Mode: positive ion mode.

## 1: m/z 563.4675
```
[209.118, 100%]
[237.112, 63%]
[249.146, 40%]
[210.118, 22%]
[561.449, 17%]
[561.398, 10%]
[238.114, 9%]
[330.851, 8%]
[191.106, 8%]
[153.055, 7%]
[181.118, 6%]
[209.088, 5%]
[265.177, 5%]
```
Likely formula C35H62O5 ([M+H]+, ion C35H63O5+). A better scan would help confirm this. Observed at 667 s.
Peak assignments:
  265.177 C16H25O3+
  249.146 C15H21O3+
  237.112 C13H17O4+
  209.118 C12H17O3+
  191.106 C12H15O2+
  153.055 C8H9O3+

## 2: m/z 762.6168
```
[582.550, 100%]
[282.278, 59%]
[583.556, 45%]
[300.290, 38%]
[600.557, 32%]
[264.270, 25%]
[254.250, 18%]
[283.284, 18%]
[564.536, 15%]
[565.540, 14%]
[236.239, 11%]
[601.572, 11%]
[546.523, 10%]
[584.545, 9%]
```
Precursor loses C6H10O5 to 600.557, C6H12O6 to 582.550. Observed at 599 s.

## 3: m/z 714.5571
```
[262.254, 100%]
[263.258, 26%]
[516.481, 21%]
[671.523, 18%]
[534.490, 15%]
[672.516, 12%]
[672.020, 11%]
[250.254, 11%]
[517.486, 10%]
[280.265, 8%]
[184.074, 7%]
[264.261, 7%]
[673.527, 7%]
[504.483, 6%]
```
Best ion formula, uncertain: C40H76NO9+. A better scan would help confirm this. Observed at 566 s.

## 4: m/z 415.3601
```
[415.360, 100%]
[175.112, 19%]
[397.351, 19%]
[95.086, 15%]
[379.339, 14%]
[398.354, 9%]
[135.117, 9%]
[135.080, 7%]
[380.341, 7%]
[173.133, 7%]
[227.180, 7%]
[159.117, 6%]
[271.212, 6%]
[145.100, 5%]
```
Precursor loses 2 H2O to 379.339. By mass alone: 135.117 C10H15+, 95.086 C7H11+. Observed at 550 s.

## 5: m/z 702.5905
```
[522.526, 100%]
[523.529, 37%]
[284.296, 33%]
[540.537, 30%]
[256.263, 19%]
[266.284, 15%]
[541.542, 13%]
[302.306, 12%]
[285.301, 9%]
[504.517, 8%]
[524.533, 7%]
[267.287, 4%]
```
A weak lead: HexCer 34:0;O2, C40H79NO8, [M+H]+. Observed at 607 s.
Peak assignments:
  540.537 C34H70NO3+
  522.526 C34H68NO2+
  302.306 C18H40NO2+
  266.284 C18H36N+
  256.263 C16H34NO+

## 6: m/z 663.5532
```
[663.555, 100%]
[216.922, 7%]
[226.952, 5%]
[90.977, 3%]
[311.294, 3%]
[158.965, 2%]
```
Reads as inorganic or metal-containing ion. Observed at 722 s.

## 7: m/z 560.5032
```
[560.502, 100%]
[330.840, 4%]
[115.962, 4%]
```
Ion formula C34H67NNaO3+; adduct and structure open. This ion alone may not settle the call. Observed at 654 s.

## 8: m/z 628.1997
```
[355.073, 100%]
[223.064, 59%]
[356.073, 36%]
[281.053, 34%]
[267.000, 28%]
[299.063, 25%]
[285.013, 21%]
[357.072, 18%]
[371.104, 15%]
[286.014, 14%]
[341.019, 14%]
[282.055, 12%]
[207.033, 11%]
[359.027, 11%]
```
Formula candidates: C24H39NO16P+ (score 0.14, explains 96%). Observed at 544 s.

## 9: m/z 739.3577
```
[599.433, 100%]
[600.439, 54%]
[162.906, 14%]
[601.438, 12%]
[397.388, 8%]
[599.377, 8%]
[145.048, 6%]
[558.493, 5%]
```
No confident match or formula. Observed at 550 s.

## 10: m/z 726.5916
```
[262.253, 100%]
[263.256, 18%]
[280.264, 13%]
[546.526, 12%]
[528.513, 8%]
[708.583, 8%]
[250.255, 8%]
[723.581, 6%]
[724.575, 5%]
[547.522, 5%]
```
A weak lead: HexCer 36:2;O2, C42H79NO8, [M+H]+. Observed at 612 s.
Peak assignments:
  547.522 C40H67+
  546.526 C36H68NO2+
  528.513 C36H66NO+
  280.264 C18H34NO+
  262.253 C18H32N+

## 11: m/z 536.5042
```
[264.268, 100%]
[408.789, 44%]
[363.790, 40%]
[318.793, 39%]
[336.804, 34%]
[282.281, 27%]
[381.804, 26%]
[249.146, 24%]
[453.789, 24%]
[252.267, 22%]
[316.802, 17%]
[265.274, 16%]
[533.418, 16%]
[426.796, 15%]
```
Best ion formula, uncertain: C34H66NO3+. Much of the strong signal is not assigned to this ion. Observed at 629 s.

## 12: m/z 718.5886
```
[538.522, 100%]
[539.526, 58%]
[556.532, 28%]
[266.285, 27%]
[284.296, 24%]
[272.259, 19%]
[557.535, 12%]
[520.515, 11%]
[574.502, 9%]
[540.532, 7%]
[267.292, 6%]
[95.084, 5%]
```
Probably HexCer 34:0;O3, C40H79NO9, as [M+H]+. Observed at 598 s.
Peak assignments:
  574.502 C33H68NO6+
  266.285 C18H36N+
  95.084 C7H11+

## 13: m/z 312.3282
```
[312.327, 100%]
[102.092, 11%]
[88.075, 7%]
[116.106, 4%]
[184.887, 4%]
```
Likely formula C20H41NO ([M+H]+, ion C20H42NO+). Observed at 550 s.
Peak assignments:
  312.327 precursor
  116.106 C6H14NO+
  102.092 C5H12NO+
  88.075 C4H10NO+
Chance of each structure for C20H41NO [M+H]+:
  N-methylnonadecanamide, CCCCCCCCCCCCCCCCCCC(=O)NC: 7%
  N-ethyloctadecanamide, CCCCCCCCCCCCCCCCCC(=O)NCC: 5%
  4-hexadecylmorpholine, CCCCCCCCCCCCCCCCN1CCOCC1: 5%
  Icosanamide, CCCCCCCCCCCCCCCCCCCC(N)=O: 4%
  N-hexadecylbutanamide, CCCCCCCCCCCCCCCCNC(=O)CCC: 3%
  something else: 76%

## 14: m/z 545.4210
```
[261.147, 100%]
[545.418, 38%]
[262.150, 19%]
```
Likely formula C32H58O5 ([M+Na]+, ion C32H58NaO5+). A better scan would help confirm this. Observed at 591 s.
Peak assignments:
  545.418 precursor
  261.147 C16H21O3+

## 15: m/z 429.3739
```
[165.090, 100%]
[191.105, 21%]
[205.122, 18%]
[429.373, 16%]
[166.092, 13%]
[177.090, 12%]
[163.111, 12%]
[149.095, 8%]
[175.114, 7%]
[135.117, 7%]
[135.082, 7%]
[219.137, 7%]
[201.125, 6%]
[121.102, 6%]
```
Best ion formula, uncertain: C29H49O2+. A better scan would help confirm this. Observed at 612 s.
Peak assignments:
  429.373 precursor
  219.137 C14H19O2+
  205.122 C13H17O2+
  201.125 C14H17O+
  191.105 C12H15O2+
  177.090 C11H13O2+
  165.090 C10H13O2+
  163.111 C11H15O+
  149.095 C10H13O+
  135.117 C10H15+
  121.102 C9H13+
Chance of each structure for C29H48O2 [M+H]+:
  C=C(C)CCCC(C)CCCC(C)CCCC1(C)CCc2c(C)c(O)c(C)c(C)c2O1: 28%
  something else: 72%

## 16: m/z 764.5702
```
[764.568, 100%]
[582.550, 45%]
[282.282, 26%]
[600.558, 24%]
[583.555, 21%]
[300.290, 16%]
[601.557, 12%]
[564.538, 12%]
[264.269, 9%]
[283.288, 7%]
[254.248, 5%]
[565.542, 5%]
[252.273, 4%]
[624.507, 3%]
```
Probably HexCer 36:2;O3, C42H79NO9, as [M+Na]+. This ion alone may not settle the call. Observed at 598 s.
Peak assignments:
  564.538 C38H71NNa+
  300.290 C18H38NO2+
  264.269 C18H34N+
  254.248 C16H32NO+

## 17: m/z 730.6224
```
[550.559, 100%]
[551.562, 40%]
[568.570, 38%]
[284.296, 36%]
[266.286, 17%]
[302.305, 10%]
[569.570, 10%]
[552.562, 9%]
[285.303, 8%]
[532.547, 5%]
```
Probably HexCer 36:0;O2, C42H83NO8, as [M+H]+. Observed at 642 s.
Peak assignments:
  532.547 C36H70NO+
  302.305 C18H40NO2+
  284.296 C18H38NO+

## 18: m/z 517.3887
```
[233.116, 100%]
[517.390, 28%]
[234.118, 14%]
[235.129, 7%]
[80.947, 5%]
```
Likely formula C30H54O5 ([M+Na]+, ion C30H54NaO5+). A better scan would help confirm this. Observed at 583 s.
Peak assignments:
  233.116 C14H17O3+

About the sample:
Organism or sample type: Homo sapiens
Instrument: maXis
Sample metadata: method: C18 RP-UHPLC, positive, Bruker maXis Impact; clinical group: pregnant; treatment: before probiotic supplement; material: vaginal swab
Dataset: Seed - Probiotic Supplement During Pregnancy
